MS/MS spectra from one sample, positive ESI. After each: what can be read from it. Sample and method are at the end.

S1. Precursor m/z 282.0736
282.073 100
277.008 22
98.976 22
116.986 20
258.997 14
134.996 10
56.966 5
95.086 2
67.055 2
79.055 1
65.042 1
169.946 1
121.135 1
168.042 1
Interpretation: Small ions: 95.086 C7H11+, 79.055 C6H7+, 67.055 C5H7+. CE 27.5.

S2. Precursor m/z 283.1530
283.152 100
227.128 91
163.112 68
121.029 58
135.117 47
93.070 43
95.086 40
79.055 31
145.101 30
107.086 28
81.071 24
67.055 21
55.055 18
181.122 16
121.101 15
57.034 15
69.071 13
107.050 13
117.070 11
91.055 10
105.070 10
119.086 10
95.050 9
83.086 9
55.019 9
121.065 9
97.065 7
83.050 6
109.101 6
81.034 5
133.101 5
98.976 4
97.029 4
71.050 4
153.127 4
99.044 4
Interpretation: Mass differences fit C6H10O5 to 121.101. Small ions: 145.101 C11H13+, 135.117 C10H15+, 133.101 C10H13+, 121.101 C9H13+, 121.065 C8H9O+, 119.086 C9H11+, 117.070 C9H9+, 109.101 C8H13+, 107.086 C8H11+, 107.050 C7H7O+, 105.070 C8H9+, 97.065 C6H9O+, 95.086 C7H11+, 95.050 C6H7O+, 93.070 C7H9+, 91.055 C7H7+, 83.086 C6H11+, 83.050 C5H7O+, 81.071 C6H9+, 81.034 C5H5O+, 79.055 C6H7+, 69.071 C5H9+, 67.055 C5H7+. Candidate ion formulas, none certain: C15H23O5+ 0.40. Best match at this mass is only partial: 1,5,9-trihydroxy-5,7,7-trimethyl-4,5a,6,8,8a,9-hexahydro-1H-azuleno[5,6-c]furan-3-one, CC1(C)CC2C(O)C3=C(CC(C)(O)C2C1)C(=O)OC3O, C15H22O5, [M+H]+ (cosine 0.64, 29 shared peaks). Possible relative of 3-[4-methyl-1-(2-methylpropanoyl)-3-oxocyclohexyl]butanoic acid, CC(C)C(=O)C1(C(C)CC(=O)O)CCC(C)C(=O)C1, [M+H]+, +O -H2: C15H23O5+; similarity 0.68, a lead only. CE 27.5.

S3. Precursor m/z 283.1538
97.029 100 C5H5O2+
115.039 96 C5H7O3+
69.034 92 C4H5O+
227.127 57 C12H19O4+
163.112 42 C11H15O+
95.086 38 C7H11+
67.055 34 C5H7+
81.070 33 C6H9+
93.070 31 C7H9+
135.117 29 C10H15+
79.055 29 C6H7+
107.086 28 C8H11+
283.153 19 precursor
145.101 18 C11H13+
105.070 18 C8H9+
91.055 17 C7H7+
109.101 16 C8H13+
133.101 13 C10H13+
55.055 11 C4H7+
121.101 10 C9H13+
181.122 9 C11H17O2+
119.086 9 C9H11+
69.071 9 C5H9+
151.112 8 C10H15O+
57.034 7 C3H5O+
83.086 7 C6H11+
95.050 7 C6H7O+
117.070 6 C9H9+
107.050 6 C7H7O+
83.050 6 C5H7O+
55.019 5 C3H3O+
97.065 5 C6H9O+
121.029 5 C7H5O2+
123.117 4
85.065 4
121.065 3
Interpretation: Likely formula C15H22O5 ([M+H]+, ion C15H23O5+). CE 27.5.

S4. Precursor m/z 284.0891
252.063 100 C13H11NNaO3+
284.089 69 precursor
81.070 22 C6H9+
95.086 21 C7H11+
67.055 14 C5H7+
69.071 13 C5H9+
224.068 12 C12H11NNaO2+
109.101 11 C8H13+
79.055 10 C6H7+
93.070 9 C7H9+
55.055 8 C4H7+
81.034 7 C5H5O+
107.086 6 C8H11+
83.086 6 C6H11+
57.070 6 C4H9+
91.055 5 C7H7+
193.122 4
266.247 4
82.074 4
119.085 4 C9H11+
123.116 4
85.065 4
121.101 4
95.049 4
225.148 4
105.070 3
Interpretation: Tentative composition C14H15NNaO4+. CE 27.5.

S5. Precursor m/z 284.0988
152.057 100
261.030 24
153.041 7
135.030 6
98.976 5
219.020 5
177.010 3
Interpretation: Mass differences fit C5H8O4 to 152.057. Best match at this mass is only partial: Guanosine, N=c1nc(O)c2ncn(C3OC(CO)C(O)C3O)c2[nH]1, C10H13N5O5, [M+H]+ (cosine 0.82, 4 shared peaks). CE 27.5.

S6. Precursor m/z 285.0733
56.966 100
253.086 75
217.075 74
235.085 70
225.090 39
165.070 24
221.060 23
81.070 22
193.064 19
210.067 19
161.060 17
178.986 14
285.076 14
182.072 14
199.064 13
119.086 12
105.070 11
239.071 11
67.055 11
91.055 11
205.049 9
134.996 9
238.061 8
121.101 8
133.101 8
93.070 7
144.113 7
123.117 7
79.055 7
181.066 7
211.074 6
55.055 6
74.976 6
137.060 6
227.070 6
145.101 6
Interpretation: Small ions: 145.101 C11H13+, 133.101 C10H13+, 119.086 C9H11+, 105.070 C8H9+, 93.070 C7H9+, 91.055 C7H7+, 81.070 C6H9+, 79.055 C6H7+, 67.055 C5H7+, 55.055 C4H7+. CE 27.5.

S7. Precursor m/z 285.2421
81.070 100 C6H9+
69.071 100 C5H9+
95.086 95 C7H11+
55.055 74 C4H7+
67.055 66 C5H7+
83.086 59 C6H11+
97.102 56 C7H13+
217.195 52 C16H25+
135.117 46 C10H15+
93.070 44 C7H9+
121.101 42 C9H13+
109.101 42 C8H13+
235.206 41 C16H27O+
105.070 29 C8H9+
133.101 28 C10H13+
119.086 24 C9H11+
111.117 24 C8H15+
107.086 24 C8H11+
79.055 24 C6H7+
91.055 22 C7H7+
161.133 19
147.117 19 C11H15+
123.117 16 C9H15+
57.071 15 C4H9+
97.065 15 C6H9O+
153.128 11 C10H17O+
139.112 11 C9H15O+
165.127 10
175.148 10
253.216 10 C16H29O2+
85.065 10 C5H9O+
151.148 10 C11H19+
137.132 9 C10H17+
149.132 9 C11H17+
111.081 8 C7H11O+
83.050 8 C5H7O+
Interpretation: The ion is C17H33O3+. CE 27.5.

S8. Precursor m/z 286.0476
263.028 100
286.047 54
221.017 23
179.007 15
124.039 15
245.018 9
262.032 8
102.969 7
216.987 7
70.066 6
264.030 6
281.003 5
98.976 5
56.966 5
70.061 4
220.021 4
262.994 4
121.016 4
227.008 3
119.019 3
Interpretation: Small ions: 124.039 C6H6NO2+, 70.066 C4H8N+. CE 27.5.

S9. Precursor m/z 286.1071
121.028 100 C7H5O2+
120.081 40 C8H10N+
166.086 17 C9H12NO2+
65.039 4 C5H5+
240.102 4 C15H14NO2+
Interpretation: Tentatively 2-[(2-hydroxybenzoyl)amino]-3-phenylpropanoic acid, O=C(NC(Cc1ccccc1)C(=O)O)c1ccccc1O (C16H15NO4, [M+H]+). Likely class: Carboxylic acids and derivatives. CE 27.5.
Possible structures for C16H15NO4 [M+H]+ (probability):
- 2-[(2-hydroxybenzoyl)amino]-3-phenylpropanoic acid, O=C(NC(Cc1ccccc1)C(=O)O)c1ccccc1O, p=0.59
- not listed, p=0.41

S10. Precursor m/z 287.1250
287.124 100 precursor
153.018 35 C7H5O4+
135.044 15 C8H7O2+
205.049 14
67.019 6 C4H3O+
161.023 5 C9H5O3+
241.049 4
68.998 4 C3HO2+
269.045 3
137.023 3 C7H5O3+
190.026 3
117.033 2 C8H5O+
162.031 2
171.029 2
179.034 2 C9H7O4+
79.055 2 C6H7+
89.039 2 C7H5+
129.018 1 C5H5O4+
185.059 1 C12H9O2+
213.053 1 C11H10NaO3+
Interpretation: [M+Na]+ of C15H20O4, probably C=C1C(=O)OCC1CC=C(C)CC1CC(C)C(=O)O1. Likely class: Prenol lipids. CE 27.5.
Possible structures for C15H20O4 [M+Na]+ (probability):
- C=C1C(=O)OCC1CC=C(C)CC1CC(C)C(=O)O1, p=0.82
- Carpesiolin, C=C1C(=O)OC2CC(C)C3CCC(=O)C3(C)C(O)C12, p=0.04
- not listed, p=0.14

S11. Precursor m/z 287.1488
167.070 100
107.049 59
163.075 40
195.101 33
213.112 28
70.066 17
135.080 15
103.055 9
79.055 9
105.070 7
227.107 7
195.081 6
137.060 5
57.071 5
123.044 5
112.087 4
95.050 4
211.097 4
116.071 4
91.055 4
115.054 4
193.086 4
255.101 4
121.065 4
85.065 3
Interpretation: Small ions: 107.049 C7H7O+, 105.070 C8H9+, 79.055 C6H7+, 70.066 C4H8N+. CE 27.5.

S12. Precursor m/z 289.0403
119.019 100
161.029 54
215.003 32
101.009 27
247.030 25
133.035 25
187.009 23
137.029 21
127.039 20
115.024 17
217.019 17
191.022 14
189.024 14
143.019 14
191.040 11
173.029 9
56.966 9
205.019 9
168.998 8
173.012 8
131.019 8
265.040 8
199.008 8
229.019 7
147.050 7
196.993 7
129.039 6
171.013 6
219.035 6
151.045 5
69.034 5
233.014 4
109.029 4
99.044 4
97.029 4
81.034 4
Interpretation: Mass differences fit C2H2O to 247.030. CE 27.5.

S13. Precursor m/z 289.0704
243.065 100 C14H11O4+
215.070 78 C13H11O3+
149.023 71 C8H5O3+
271.060 39 C15H11O5+
107.049 21 C7H7O+
153.018 18 C7H5O4+
123.044 17 C7H7O2+
135.044 12 C8H7O2+
197.060 10 C13H9O2+
139.039 9 C7H7O3+
121.029 9 C7H5O2+
169.065 8 C12H9O+
163.039 7 C9H7O3+
127.039 7 C6H7O3+
68.998 6 C3HO2+
91.055 5 C7H7+ benzyl/tropylium
141.070 4 C11H9+
244.068 4
151.039 4
289.070 4 precursor
216.073 3
111.044 3
Interpretation: [M+H]+ of C15H12O6, probably Dihydrokaempferol, O=C1c2c(O)cc(O)cc2OC(c2ccc(O)cc2)C1O. Likely class: Flavonoids. CE 27.5.
Possible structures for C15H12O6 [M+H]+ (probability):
- Dihydrokaempferol, O=C1c2c(O)cc(O)cc2OC(c2ccc(O)cc2)C1O, p=0.72
- not listed, p=0.28

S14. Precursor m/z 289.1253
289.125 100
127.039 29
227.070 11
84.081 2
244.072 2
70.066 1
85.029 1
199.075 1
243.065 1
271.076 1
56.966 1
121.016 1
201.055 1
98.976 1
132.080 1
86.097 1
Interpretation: Small ions: 85.029 C4H5O2+, 84.081 C5H10N+, 70.066 C4H8N+. CE 27.5.

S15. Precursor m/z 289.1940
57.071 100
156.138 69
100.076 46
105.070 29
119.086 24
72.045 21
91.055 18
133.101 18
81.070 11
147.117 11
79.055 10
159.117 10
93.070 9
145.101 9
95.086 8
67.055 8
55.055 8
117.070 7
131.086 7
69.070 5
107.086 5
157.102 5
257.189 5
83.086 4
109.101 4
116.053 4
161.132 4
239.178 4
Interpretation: Candidate ion formulas, none certain: C14H29N2O2S+ 0.61. The first would be C14H28N2O2S as [M+H]+. Under C14H29N2O2S+: fragment formulas: 159.117 C12H15+, 157.102 C12H13+, 156.138 C9H18NO+, 147.117 C11H15+, 145.101 C11H13+, 133.101 C10H13+, 131.086 C10H11+, 119.086 C9H11+, 117.070 C9H9+, 107.086 C8H11+, 105.070 C8H9+, 100.076 C5H10NO+, 95.086 C7H11+, 93.070 C7H9+, 91.055 C7H7+, 83.086 C6H11+, 81.070 C6H9+, 79.055 C6H7+, 72.045 C3H6NO+, 69.070 C5H9+, 67.055 C5H7+, 57.071 C4H9+, 55.055 C4H7+. CE 27.5.

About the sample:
Species named by the depositors: Clematis chinensis
Mass spectrometer: Q Exactive
Dataset: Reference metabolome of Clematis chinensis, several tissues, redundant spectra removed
